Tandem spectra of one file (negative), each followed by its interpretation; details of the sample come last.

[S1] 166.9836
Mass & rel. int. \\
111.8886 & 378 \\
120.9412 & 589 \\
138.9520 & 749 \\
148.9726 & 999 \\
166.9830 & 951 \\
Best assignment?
Reads as inorganic or metal-containing ion. Eluted at 1251 s. Collision energy 35.

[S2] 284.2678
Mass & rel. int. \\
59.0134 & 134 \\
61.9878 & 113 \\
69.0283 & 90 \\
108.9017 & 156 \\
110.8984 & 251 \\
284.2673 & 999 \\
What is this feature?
Tentative composition C18H35O2-. The selected precursor is its M+1 isotope peak. Eluted at 1251 s. Collision energy 35.

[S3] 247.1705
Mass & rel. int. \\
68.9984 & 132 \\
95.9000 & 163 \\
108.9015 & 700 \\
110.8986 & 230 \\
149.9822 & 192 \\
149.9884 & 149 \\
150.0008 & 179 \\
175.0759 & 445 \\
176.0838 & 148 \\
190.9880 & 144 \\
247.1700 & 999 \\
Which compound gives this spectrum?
The ion is C16H23O2-. This scan alone may not settle the call. Some main peaks are unassigned, so the spectrum may be mixed. The spectrum may be mixed. Eluted at 1251 s. Collision energy 35.

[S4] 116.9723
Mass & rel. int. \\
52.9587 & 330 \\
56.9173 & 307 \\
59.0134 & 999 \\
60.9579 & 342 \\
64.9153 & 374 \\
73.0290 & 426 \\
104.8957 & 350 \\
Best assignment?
Reads as inorganic or metal-containing ion. Eluted at 1252 s. Collision energy 35.

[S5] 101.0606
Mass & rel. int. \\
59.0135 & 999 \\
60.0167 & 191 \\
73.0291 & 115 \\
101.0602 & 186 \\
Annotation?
Tentative composition C5H9O2-. Eluted at 1252 s. Collision energy 35.
Fragment ions: 101.0602 precursor | 73.0291 C3H5O2- (loss of C2H4) | 59.0135 C2H3O2- (loss of C3H6)

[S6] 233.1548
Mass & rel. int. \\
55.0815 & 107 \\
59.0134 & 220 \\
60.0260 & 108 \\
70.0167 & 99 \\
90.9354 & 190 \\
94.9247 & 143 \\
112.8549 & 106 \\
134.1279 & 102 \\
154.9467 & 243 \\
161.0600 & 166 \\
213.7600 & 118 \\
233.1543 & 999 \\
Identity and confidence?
Tentative composition C15H21O2-. Eluted at 1252 s. Collision energy 35.

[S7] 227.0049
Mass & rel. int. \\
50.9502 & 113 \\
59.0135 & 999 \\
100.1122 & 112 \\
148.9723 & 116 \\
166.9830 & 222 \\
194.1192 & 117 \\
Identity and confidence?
Formula: undetermined. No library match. The spectrum may be mixed. Eluted at 1252 s. Collision energy 35.

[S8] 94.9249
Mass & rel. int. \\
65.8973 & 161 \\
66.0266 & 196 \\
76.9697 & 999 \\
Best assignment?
Reads as inorganic or metal-containing ion. Eluted at 1252 s. Collision energy 35.

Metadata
Organism or sample type: Vibrio cholerae
Mass spectrometer: Thermo Fusion Orbitrap
Strain: N16961 background
Material: bacterial cells
Method: hilic neg
Run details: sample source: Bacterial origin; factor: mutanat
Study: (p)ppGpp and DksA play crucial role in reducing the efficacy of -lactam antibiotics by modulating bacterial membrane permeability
